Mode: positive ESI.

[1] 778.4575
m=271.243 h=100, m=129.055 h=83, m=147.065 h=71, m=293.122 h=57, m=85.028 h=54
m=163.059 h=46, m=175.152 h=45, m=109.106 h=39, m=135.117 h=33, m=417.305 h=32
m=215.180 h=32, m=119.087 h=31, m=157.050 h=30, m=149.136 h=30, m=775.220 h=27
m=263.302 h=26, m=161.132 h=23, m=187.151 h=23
Low-mass fragments fit 161.132 C12H17+, 157.050 C7H9O4+, 135.117 C10H15+, 85.028 C4H5O2+. RT 342 s.

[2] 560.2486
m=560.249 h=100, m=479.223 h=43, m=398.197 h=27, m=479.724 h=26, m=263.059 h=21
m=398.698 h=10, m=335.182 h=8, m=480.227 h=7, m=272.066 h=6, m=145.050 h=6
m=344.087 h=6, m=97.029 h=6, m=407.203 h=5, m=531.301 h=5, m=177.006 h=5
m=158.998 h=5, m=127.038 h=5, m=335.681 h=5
Neutral losses: C6H10O5 to 398.197. Low-mass fragments fit 145.050 C6H9O4+, 97.029 C5H5O2+. RT 362 s.

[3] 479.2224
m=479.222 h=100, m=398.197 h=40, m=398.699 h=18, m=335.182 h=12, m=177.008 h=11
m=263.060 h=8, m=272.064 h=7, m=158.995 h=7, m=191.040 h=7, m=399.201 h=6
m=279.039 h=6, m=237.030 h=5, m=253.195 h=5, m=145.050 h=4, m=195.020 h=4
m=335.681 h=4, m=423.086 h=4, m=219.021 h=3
Not annotated. RT 366 s.

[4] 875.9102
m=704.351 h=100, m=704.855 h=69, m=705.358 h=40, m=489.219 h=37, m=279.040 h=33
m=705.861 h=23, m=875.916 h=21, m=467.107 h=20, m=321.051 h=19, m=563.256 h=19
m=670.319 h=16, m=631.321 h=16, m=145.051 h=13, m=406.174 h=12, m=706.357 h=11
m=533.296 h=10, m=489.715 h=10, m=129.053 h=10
Low-mass fragments fit 145.051 C7H5N4+. RT 351 s.

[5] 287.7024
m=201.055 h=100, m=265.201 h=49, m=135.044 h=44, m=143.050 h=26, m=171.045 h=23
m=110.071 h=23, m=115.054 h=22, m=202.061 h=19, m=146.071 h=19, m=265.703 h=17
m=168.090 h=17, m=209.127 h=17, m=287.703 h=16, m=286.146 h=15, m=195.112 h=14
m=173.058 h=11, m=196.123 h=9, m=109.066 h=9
Unknown. RT 364 s.

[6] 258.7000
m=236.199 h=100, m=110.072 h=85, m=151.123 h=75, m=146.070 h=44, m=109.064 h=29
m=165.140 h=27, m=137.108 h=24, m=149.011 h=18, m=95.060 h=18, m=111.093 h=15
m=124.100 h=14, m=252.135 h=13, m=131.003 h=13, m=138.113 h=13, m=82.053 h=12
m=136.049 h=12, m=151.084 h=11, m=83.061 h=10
No confident match or formula. RT 370 s.

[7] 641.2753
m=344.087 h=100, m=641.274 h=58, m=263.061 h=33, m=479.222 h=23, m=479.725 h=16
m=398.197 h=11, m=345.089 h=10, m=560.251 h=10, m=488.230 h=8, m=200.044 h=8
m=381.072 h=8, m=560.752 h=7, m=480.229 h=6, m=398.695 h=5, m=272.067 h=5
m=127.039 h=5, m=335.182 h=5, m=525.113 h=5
Neutral losses: C6H10O5 to 479.222. Low-mass fragments fit 127.039 C6H7O3+. RT 358 s.

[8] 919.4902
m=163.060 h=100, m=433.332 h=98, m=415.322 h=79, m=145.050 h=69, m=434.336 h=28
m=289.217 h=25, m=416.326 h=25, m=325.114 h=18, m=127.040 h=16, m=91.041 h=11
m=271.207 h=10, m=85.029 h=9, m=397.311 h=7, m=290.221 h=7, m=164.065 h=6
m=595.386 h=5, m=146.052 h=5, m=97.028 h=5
Main product ions: 433.332 C27H45O4+, 415.322 C27H43O3+, 163.060 C6H11O5+. [M+H]+ of C45H74O19; a weak lead is CC1CCC2(OC1)OC1CC3C4CCC5CC(OC6OC(CO)C(OC7OC(CO)C(O)C(O)C7O)C(O)C6OC6OC(CO)C(O)C(O)C6O)C(O)CC5(C)C4CCC3(C)C1C2C or something close to it. Estimated probability 0.52. RT 367 s.
Candidates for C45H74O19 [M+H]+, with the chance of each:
  CC1=C(CCC(C)COC2OC(CO)C(O)C(O)C2O)OC2CC3C4CCC5CC(OC6OC(CO)C(O)C(O)C6OC6OC(CO)C(O)C(O)C6O)C(O)CC5(C)C4CCC3(C)C12 0.04
  CC1CCC2(OC1)OC1CC3C4CCC5CC(OC6OC(CO)C(O)C(OC7OC(CO)C(O)C(O)C7OC7OC(CO)C(O)C(O)C7O)C6O)C(O)CC5(C)C4CCC3(C)C1C2C 0.04
  CC1CCC2(OC1)OC1CC3C4CCC5CC(OC6OC(CO)C(OC7OC(CO)C(O)C(O)C7O)C(O)C6OC6OC(CO)C(O)C(O)C6O)C(O)CC5(C)C4CCC3(C)C1C2C 0.03
  other 0.89

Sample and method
Source given for the study: food metagenome
Acquired on: maXis
Preparation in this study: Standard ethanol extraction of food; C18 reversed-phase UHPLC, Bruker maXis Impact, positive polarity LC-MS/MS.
Extract: ethanol
Method: C18 RP-UHPLC, positive polarity, maXis Impact
Material: food
Data set: GFOP - Food - Plate9 complex
